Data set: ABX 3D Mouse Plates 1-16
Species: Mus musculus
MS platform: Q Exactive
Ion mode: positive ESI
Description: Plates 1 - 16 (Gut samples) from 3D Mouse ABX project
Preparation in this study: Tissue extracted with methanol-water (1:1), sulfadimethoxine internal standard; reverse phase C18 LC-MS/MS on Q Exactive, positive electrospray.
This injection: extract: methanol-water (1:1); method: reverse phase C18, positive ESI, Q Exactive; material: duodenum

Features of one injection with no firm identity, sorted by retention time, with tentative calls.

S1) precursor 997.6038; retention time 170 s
84.0809 [100] (C5H10N+), 86.0965 [38] (C5H12N+), 129.1021 [32], 70.0654 [20] (C4H8N+), 197.1641 [14] (C11H21N2O+), 169.1334 [13] (C9H17N2O+), 197.1284 [9] (C10H17N2O2+), 72.0812 [8] (C4H10N+), 228.1345 [8] (C10H18N3O3+), 272.1606 [8] (C12H22N3O4+), 183.1494 [7] (C10H19N2O+), 143.1175 [4], 368.1922 [3], 141.1023 [3], 171.1127 [3], 467.2582 [3], 214.1921 [3], 726.4498 [3], 155.1540 [3], 441.3234 [3], 255.1084 [3], 240.1329 [2], 549.4727 [2], 311.2039 [2], 140.1066 [2], 169.0961 [2], 392.9735 [2], 325.0246 [2]
Interpretation: Tentative composition C45H81N12O13+. Estimated probability 0.57.

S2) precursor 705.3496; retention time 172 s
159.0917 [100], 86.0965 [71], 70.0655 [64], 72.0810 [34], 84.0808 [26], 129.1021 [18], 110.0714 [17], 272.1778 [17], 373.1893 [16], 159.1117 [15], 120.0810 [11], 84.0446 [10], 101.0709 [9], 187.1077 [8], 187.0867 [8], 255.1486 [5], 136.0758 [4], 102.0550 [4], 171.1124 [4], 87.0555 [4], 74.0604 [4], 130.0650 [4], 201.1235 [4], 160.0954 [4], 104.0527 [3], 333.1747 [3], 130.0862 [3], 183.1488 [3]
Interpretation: Low-mass fragments fit 159.0917 C10H11N2+, 120.0810 C8H10N+, 110.0714 C5H8N3+, 101.0709 C4H9N2O+, 86.0965 C5H12N+, 84.0808 C5H10N+, 84.0446 C4H6NO+, 72.0810 C4H10N+, 70.0655 C4H8N+. Possible markers: 159.0917 (tryptophan immonium), 110.0714 (histidine immonium), 86.0965 (leucine or isoleucine immonium).

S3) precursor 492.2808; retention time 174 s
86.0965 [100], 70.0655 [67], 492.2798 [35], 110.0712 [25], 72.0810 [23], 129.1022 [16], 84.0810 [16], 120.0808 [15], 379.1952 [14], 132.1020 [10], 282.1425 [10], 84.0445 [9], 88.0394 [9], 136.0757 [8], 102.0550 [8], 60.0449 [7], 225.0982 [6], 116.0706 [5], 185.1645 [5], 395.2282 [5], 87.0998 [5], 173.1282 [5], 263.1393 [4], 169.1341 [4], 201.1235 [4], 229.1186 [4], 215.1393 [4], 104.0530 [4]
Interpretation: Low-mass fragments fit 136.0757 C8H10NO+, 132.1020 C6H14NO2+, 120.0808 C8H10N+, 116.0706 C5H10NO2+, 110.0712 C5H8N3+, 102.0550 C4H8NO2+, 88.0394 C3H6NO2+, 86.0965 C5H12N+, 84.0810 C5H10N+, 84.0445 C4H6NO+, 72.0810 C4H10N+, 70.0655 C4H8N+, 60.0449 C2H6NO+. Possible markers: 110.0712 (histidine immonium), 86.0965 (leucine or isoleucine immonium), 84.0810 (lysine or pipecolate immonium).

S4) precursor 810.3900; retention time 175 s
70.0654 [100] (C4H8N+), 86.0966 [92] (C5H12N+), 120.0808 [65] (C8H10N+), 72.0810 [30] (C4H10N+), 263.1036 [29], 235.1074 [25] (C12H15N2O3+), 84.0446 [22] (C4H6NO+), 110.0714 [22] (C5H8N3+), 129.1024 [14], 102.0551 [13] (C4H8NO2+), 212.1028 [11] (C9H14N3O3+), 245.0761 [11] (C9H13N2O6+), 101.0707 [11] (C4H9N2O+), 84.0809 [11] (C5H10N+), 213.1239 [9] (C10H17N2O3+), 136.0754 [9] (C8H10NO+), 185.1292 [8] (C9H17N2O2+), 155.0818 [8] (C7H11N2O2+), 303.1703 [8] (C17H23N2O3+), 173.1281 [7] (C8H17N2O2+), 535.7604 [7], 217.0811 [6] (C8H13N2O5+), 116.0704 [6] (C5H10NO2+), 458.4568 [6], 87.0560 [6] (C3H7N2O+), 55.0296 [4] (C2H3N2+)
Interpretation: Tentative composition C36H56N7O14+. Estimated probability 0.55.

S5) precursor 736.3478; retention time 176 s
72.0811 [100] (C4H10N+), 329.1456 [68], 70.0654 [56] (C4H8N+), 86.0965 [54] (C5H12N+), 120.0809 [39] (C8H10N+), 214.1188 [23] (C9H16N3O3+), 230.0778 [19], 201.1237 [14] (C9H17N2O3+), 295.1270 [12], 84.0447 [11] (C4H6NO+), 129.1022 [10], 169.0976 [9] (C8H13N2O2+), 312.1192 [8], 343.1607 [8], 84.0809 [8] (C5H10N+), 197.0926 [8] (C9H13N2O3+), 110.0712 [7] (C5H8N3+), 155.0813 [7] (C7H11N2O2+), 136.0756 [7] (C8H10NO+), 414.2350 [7], 159.0917 [7] (C10H11N2+), 442.2307 [6] (C19H32N5O7+), 397.2073 [4], 87.0553 [4], 233.1651 [3], 101.0708 [3], 284.1252 [3], 148.0607 [3]
Interpretation: Ion C33H50N7O12+, likely [M+H]+ of C33H49N7O12; structure open. Estimated probability 0.72.
Structure candidates for C33H49N7O12 [M+H]+, most likely first: 10% CCC(C)C(NC(=O)C(CC(=O)O)NC(=O)C(CC(N)=O)NC(=O)C(N)C(C)C)C(=O)NC(Cc1ccccc1)C(=O)NC(CCC(=O)O)C(=O)O (in silico); 90% none of these

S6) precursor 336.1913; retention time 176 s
143.1180 [100] (C7H15N2O+ (loss of C10H11NO3)), 86.0965 [90] (C5H12N+), 120.0808 [64] (C8H10N+), 166.0863 [39] (C9H12NO2+ (loss of C8H14N2O2)), 70.0654 [32] (C4H8N+), 173.0922 [26] (C7H13N2O3+ (loss of C10H13NO)), 171.1129 [13] (C8H15N2O2+ (loss of C9H11NO2)), 136.0758 [9] (C8H10NO+), 84.0808 [8] (C5H10N+), 72.0810 [6] (C4H10N+), 177.1024 [6] (C10H13N2O+ (loss of C7H13NO3)), 129.1024 [5], 189.0404 [4], 84.0447 [2], 110.0718 [2], 132.1021 [2], 159.0923 [2], 328.1305 [1], 74.0606 [1], 87.0996 [1], 233.1278 [1], 261.1239 [1], 219.0207 [1], 201.1230 [1]
Interpretation: Tentatively Gly-Leu-Phe, CC(C)CC(NC(=O)CN)C(=O)NC(Cc1ccccc1)C(=O)O or a related isomer (C17H25N3O4, [M+H]+). Estimated probability 0.52.
Structure candidates for C17H25N3O4 [M+H]+, most likely first: 22% Gly-Ile-Phe, CCC(C)C(NC(=O)CN)C(=O)NC(Cc1ccccc1)C(=O)O; 19% Gly-Leu-Phe, CC(C)CC(NC(=O)CN)C(=O)NC(Cc1ccccc1)C(=O)O; 59% none of these

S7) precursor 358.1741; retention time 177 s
86.0965 [100] (C5H12N+), 358.1737 [42] (C17H25N3NaO4+ (precursor)), 199.1804 [35] (C11H23N2O+ (loss of C6H2NNaO3)), 211.1054 [27] (C8H16N2NaO3+ (loss of C9H9NO)), 70.0654 [24] (C4H8N+), 188.0682 [15] (C9H11NNaO2+ (loss of C8H14N2O2)), 227.1757 [11] (C12H23N2O2+ (loss of C5H2NNaO2)), 72.0811 [10] (C4H10N+), 129.1021 [8], 84.0809 [7] (C5H10N+), 130.0500 [6] (C5H8NO3+), 155.0818 [6] (C7H11N2O2+), 84.0445 [5] (C4H6NO+), 147.0763 [4] (C5H11N2O3+), 120.0809 [4] (C8H10N+), 69.0701 [4], 245.1859 [3], 226.1192 [3], 201.1229 [3], 110.0712 [3], 87.0998 [3], 101.0708 [3], 132.1020 [2], 102.0550 [2], 127.0864 [2], 88.0393 [1], 98.0214 [1]
Interpretation: Tentative composition C17H25N3NaO4+. Estimated probability 0.57.
Structure candidates for C17H25N3O4 [M+Na]+, most likely first: 7% Leu-Gly-Phe, CC(C)CC(N)C(=O)NCC(=O)NC(Cc1ccccc1)C(=O)O; 5% Ile-Gly-Phe, CCC(C)C(N)C(=O)NCC(=O)NC(Cc1ccccc1)C(=O)O; 3% Gly-Leu-Phe, CC(C)CC(NC(=O)CN)C(=O)NC(Cc1ccccc1)C(=O)O; 85% none of these

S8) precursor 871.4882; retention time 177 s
70.0655 [100] (C4H8N+), 86.0966 [58] (C5H12N+), 72.0811 [21] (C4H10N+), 129.1025 [18], 199.1809 [18] (C11H23N2O+), 185.0923 [14] (C8H13N2O3+), 287.1354 [13], 398.1682 [13], 136.0758 [13] (C8H10NO+), 243.1346 [12], 213.0865 [12] (C9H13N2O4+), 215.1394 [12] (C10H19N2O3+), 197.1284 [10] (C10H17N2O2+), 156.0771 [7] (C6H10N3O2+), 269.1226 [7], 227.1762 [7] (C12H23N2O2+), 270.1092 [7], 101.0712 [6] (C4H9N2O+), 84.0809 [6] (C5H10N+), 87.0556 [5] (C3H7N2O+), 110.0713 [5] (C5H8N3+), 141.1026 [5] (C7H13N2O+), 159.0925 [5] (C10H11N2+), 356.2197 [5] (C18H26N7O+), 185.1286 [4] (C9H17N2O2+), 186.0893 [4], 243.1093 [4], 84.0445 [4] (C4H6NO+)
Interpretation: Tentative composition C38H67N10O13+. This ion alone may not settle the call. Estimated probability 0.56.

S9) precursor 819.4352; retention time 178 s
70.0655 [100] (C4H8N+), 86.0965 [74] (C5H12N+), 72.0810 [31] (C4H10N+), 120.0810 [27] (C8H10N+), 129.1023 [27], 819.4362 [23] (C35H60N10NaO11+ (precursor)), 110.0711 [23] (C5H8N3+), 463.2711 [18], 201.1242 [12], 169.0973 [12] (C8H13N2O2+), 532.2840 [11], 489.2748 [10], 84.0444 [9] (C4H6NO+), 515.2589 [9], 578.2958 [9], 84.0809 [9] (C5H10N+), 321.1908 [9], 159.0931 [9], 74.0604 [8] (C3H8NO+), 645.3670 [8], 171.1131 [7] (C8H15N2O2+), 561.2654 [7], 136.0761 [7] (C8H10NO+), 493.2280 [7], 362.1698 [6], 338.8763 [6], 215.1401 [6], 219.1488 [6] (C13H19N2O+)
Interpretation: Tentative composition C35H60N10NaO11+. This ion alone may not settle the call. Estimated probability 0.71.

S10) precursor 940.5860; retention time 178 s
84.0809 [100] (C5H10N+), 70.0654 [81] (C4H8N+), 86.0965 [66] (C5H12N+), 129.1023 [38], 215.1394 [12] (C10H19N2O3+), 110.0717 [10] (C5H8N3+), 169.1337 [9] (C9H17N2O+), 675.7210 [7], 435.0905 [7], 197.1654 [7] (C11H21N2O+), 310.0392 [7], 143.1171 [7] (C7H15N2O+), 185.9213 [7], 120.1164 [7], 167.1173 [6] (C9H15N2O+), 66.9896 [5], 63.9855 [5]
Interpretation: Ion C43H78N11O12+, likely [M+H]+ of C43H77N11O12; structure open. Estimated probability 0.71.

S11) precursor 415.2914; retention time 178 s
86.0965 [100] (C5H12N+), 143.1179 [33] (C7H15N2O+), 171.1129 [26] (C8H15N2O2+), 72.0811 [25] (C4H10N+), 245.1859 [24] (C12H25N2O3+ (loss of C8H14N2O2)), 70.0654 [8] (C4H8N+), 284.1967 [5] (C14H26N3O3+ (loss of C6H13NO2)), 84.0809 [5] (C5H10N+), 185.1650 [4] (C10H21N2O+), 129.1021 [4], 132.1021 [4] (C6H14NO2+), 199.1808 [4], 87.0998 [3], 239.1754 [3], 120.0807 [2], 185.1288 [2], 213.1601 [2], 157.1338 [2], 110.0712 [2], 84.0446 [2], 141.1023 [2], 56.0498 [2], 74.0604 [2], 246.1895 [1], 116.0709 [1], 231.1714 [1], 159.0919 [1], 203.1393 [1]
Interpretation: Tentatively CC(C)CC(NC(=O)C(CC(C)C)NC(=O)C(NC(=O)C(C)N)C(C)C)C(=O)O or a related isomer (C20H38N4O5, [M+H]+). Class: Polypeptides. Estimated probability 0.51.

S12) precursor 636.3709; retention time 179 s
86.0965 [100] (C5H12N+), 70.0654 [88] (C4H8N+), 72.0811 [54] (C4H10N+), 636.3701 [52] (C28H51N7NaO8+ (precursor)), 120.0808 [50] (C8H10N+), 110.0712 [34] (C5H8N3+), 129.1022 [33], 84.0809 [26] (C5H10N+), 523.2870 [26], 84.0446 [25] (C4H6NO+), 424.2149 [24] (C14H30N7O8+), 353.1812 [17] (C16H25N4O5+), 378.2109 [13], 101.0711 [12] (C4H9N2O+), 136.0756 [11] (C8H10NO+), 307.1736 [11], 130.0499 [10] (C5H8NO3+), 102.0550 [9] (C4H8NO2+), 242.1508 [9], 87.1002 [9], 74.0602 [8] (C3H8NO+), 185.1640 [8], 88.0395 [6] (C3H6NO2+), 56.0499 [6] (C3H6N+), 477.2799 [6] (C21H38N6NaO5+ (loss of C7H13NO3)), 173.1284 [5] (C8H17N2O2+), 104.0528 [5], 243.1330 [5] (C10H16N6Na+)
Interpretation: Tentative composition C28H51N7NaO8+. This ion alone may not settle the call. Estimated probability 0.55.

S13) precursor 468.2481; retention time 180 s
86.0965 [100] (C5H12N+), 177.0546 [99] (C10H9O3+), 72.0810 [69] (C4H10N+), 70.0654 [63] (C4H8N+), 234.1125 [56] (C13H16NO3+), 147.0441 [52] (C9H7O2+), 204.1020 [49] (C12H14NO2+), 468.2477 [43] (C26H34N3O5+ (precursor)), 322.2125 [37] (C17H28N3O3+ (loss of C9H6O2)), 292.2014 [35] (C16H26N3O2+ (loss of C10H8O3)), 120.0808 [31] (C8H10N+), 84.0809 [27] (C5H10N+), 129.1021 [26], 145.0285 [23] (C9H5O2+), 110.0713 [22] (C5H8N3+), 221.1287 [15] (C12H17N2O2+), 84.0445 [13] (C4H6NO+), 305.1850 [11] (C17H25N2O3+ (loss of C9H9NO2)), 354.2009 [9], 275.1750 [9] (C16H23N2O2+ (loss of C10H11NO3)), 56.0500 [7] (C3H6N+), 102.0551 [7] (C4H8NO2+), 136.0761 [7] (C8H10NO+), 101.0711 [6] (C4H9N2O+), 159.0919 [6] (C10H11N2+), 143.1173 [6] (C7H15N2O+), 60.0449 [6] (C2H6NO+), 74.0602 [6] (C3H8NO+)
Interpretation: Tentatively COc1cc(C=CC(=O)N(CCCCN)CCCNC(=O)C=Cc2ccc(O)cc2)ccc1O or a related isomer (C26H33N3O5, [M+H]+). Class: Cinnamic acids and derivatives. Estimated probability 0.52.
Structure candidates for C26H33N3O5 [M+H]+, most likely first: 9% COc1cc(C=CC(=O)N(CCCCN)CCCNC(=O)C=Cc2ccc(O)cc2)ccc1O; 7% COc1cc(C=CC(=O)NCCCCNCCCNC(=O)C=Cc2ccc(O)cc2)ccc1O; 6% COc1cc(C=CC(=O)NCCCN(CCCCN)C(=O)C=Cc2ccc(O)cc2)ccc1O; 6% COc1cc(C=CC(=O)NCCCNCCCCNC(=O)C=Cc2ccc(O)cc2)ccc1O; 72% none of these

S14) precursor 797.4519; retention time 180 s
212.1031 [100] (C9H14N3O3+), 70.0654 [66] (C4H8N+), 72.0811 [62] (C4H10N+), 471.2563 [45], 86.0965 [41] (C5H12N+), 214.1185 [31] (C9H16N3O3+), 147.0765 [28] (C5H11N2O3+), 325.1869 [27], 260.1602 [16] (C11H22N3O4+), 184.1081 [12] (C8H14N3O2+), 200.1395 [10] (C9H18N3O2+), 167.0815 [10] (C8H11N2O2+), 130.0500 [10] (C5H8NO3+), 280.1651 [6] (C14H22N3O3+), 183.1127 [6] (C9H15N2O2+), 186.1234 [6] (C8H16N3O2+), 299.2070 [5] (C14H27N4O3+), 169.0971 [5] (C8H13N2O2+), 297.1902 [5], 472.2584 [5], 87.0553 [4] (C3H7N2O+), 84.0445 [4] (C4H6NO+), 213.1055 [4], 282.1824 [4], 327.2027 [4], 213.0869 [3], 129.1022 [3], 283.1770 [3]
Interpretation: Ion C35H61N10O11+, likely [M+H]+ of C35H60N10O11; structure open. Class: Polypeptides. Estimated probability 0.77.

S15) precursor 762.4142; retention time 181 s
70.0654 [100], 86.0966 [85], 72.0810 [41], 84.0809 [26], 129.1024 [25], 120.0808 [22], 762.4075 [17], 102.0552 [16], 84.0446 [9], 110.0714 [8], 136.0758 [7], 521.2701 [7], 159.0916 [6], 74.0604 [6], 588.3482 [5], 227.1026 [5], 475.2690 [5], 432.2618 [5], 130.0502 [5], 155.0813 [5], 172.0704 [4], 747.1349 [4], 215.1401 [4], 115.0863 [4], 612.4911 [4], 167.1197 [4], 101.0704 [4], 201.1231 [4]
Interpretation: Low-mass fragments fit 159.0916 C10H11N2+, 136.0758 C8H10NO+, 120.0808 C8H10N+, 110.0714 C5H8N3+, 102.0552 C4H8NO2+, 86.0966 C5H12N+, 84.0809 C5H10N+, 84.0446 C4H6NO+, 74.0604 C3H8NO+, 72.0810 C4H10N+, 70.0654 C4H8N+. Possible markers: 120.0808 (phenylalanine immonium), 86.0966 (leucine or isoleucine immonium), 84.0809 (lysine or pipecolate immonium).

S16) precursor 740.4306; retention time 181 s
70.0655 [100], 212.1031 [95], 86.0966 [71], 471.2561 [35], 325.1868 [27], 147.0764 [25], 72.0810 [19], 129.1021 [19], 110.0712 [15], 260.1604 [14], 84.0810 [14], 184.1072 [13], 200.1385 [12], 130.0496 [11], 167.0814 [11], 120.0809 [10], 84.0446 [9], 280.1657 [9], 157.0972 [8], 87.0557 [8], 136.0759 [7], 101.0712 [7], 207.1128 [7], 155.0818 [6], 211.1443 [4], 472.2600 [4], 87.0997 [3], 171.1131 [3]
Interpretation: Low-mass fragments fit 167.0814 C8H11N2O2+, 157.0972 C7H13N2O2+, 155.0818 C7H11N2O2+, 147.0764 C5H11N2O3+, 136.0759 C8H10NO+, 130.0496 C5H8NO3+, 120.0809 C8H10N+, 110.0712 C5H8N3+, 101.0712 C4H9N2O+, 87.0557 C3H7N2O+, 86.0966 C5H12N+, 84.0810 C5H10N+, 84.0446 C4H6NO+, 72.0810 C4H10N+, 70.0655 C4H8N+. Possible markers: 86.0966 (leucine or isoleucine immonium), 70.0655 (proline immonium).

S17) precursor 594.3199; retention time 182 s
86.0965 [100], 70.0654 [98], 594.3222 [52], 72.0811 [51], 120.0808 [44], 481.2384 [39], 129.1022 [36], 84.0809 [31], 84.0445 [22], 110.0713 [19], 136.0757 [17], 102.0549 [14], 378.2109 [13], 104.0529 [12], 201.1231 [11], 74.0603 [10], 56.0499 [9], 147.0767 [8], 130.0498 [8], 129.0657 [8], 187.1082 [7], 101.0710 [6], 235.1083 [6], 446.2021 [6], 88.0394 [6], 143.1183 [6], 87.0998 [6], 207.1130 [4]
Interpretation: Low-mass fragments fit 147.0767 C5H11N2O3+, 143.1183 C7H15N2O+, 136.0757 C8H10NO+, 130.0498 C5H8NO3+, 129.0657 C5H9N2O2+, 120.0808 C8H10N+, 110.0713 C5H8N3+, 102.0549 C4H8NO2+, 101.0710 C4H9N2O+, 88.0394 C3H6NO2+, 86.0965 C5H12N+, 84.0809 C5H10N+, 84.0445 C4H6NO+, 74.0603 C3H8NO+, 72.0811 C4H10N+, 70.0654 C4H8N+, 56.0499 C3H6N+. Possible markers: 136.0757 (tyrosine immonium), 120.0808 (phenylalanine immonium), 110.0713 (histidine immonium). Candidate ion formulas, none certain: C30H48N3O7S+ (score 0.39, explains 100%).

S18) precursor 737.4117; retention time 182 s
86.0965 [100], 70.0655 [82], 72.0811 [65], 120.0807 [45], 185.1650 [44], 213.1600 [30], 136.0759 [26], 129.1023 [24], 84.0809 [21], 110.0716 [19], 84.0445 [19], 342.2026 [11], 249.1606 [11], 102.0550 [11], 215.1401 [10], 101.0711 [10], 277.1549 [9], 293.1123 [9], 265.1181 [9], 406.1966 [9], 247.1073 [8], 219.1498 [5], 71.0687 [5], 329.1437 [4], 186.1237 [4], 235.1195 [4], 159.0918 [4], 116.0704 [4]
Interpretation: Low-mass fragments fit 136.0759 C8H10NO+, 120.0807 C8H10N+, 110.0716 C5H8N3+, 102.0550 C4H8NO2+, 101.0711 C4H9N2O+, 86.0965 C5H12N+, 84.0809 C5H10N+, 84.0445 C4H6NO+, 72.0811 C4H10N+, 70.0655 C4H8N+. Possible markers: 136.0759 (tyrosine immonium), 120.0807 (phenylalanine immonium), 110.0716 (histidine immonium). Candidate ion formulas, none certain: C40H57N4O9+ (score 0.09, explains 97%).

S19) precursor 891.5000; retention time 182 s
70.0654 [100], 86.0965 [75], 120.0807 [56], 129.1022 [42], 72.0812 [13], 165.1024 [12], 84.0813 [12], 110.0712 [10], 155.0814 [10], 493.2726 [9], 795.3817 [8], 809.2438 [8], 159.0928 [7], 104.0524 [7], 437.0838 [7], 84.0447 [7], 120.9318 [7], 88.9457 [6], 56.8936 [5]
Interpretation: Low-mass fragments fit 165.1024 C9H13N2O+, 155.0814 C7H11N2O2+, 120.0807 C8H10N+, 110.0712 C5H8N3+, 86.0965 C5H12N+, 84.0813 C5H10N+, 84.0447 C4H6NO+, 72.0812 C4H10N+, 70.0654 C4H8N+. Possible markers: 120.0807 (phenylalanine immonium), 86.0965 (leucine or isoleucine immonium), 70.0654 (proline immonium).
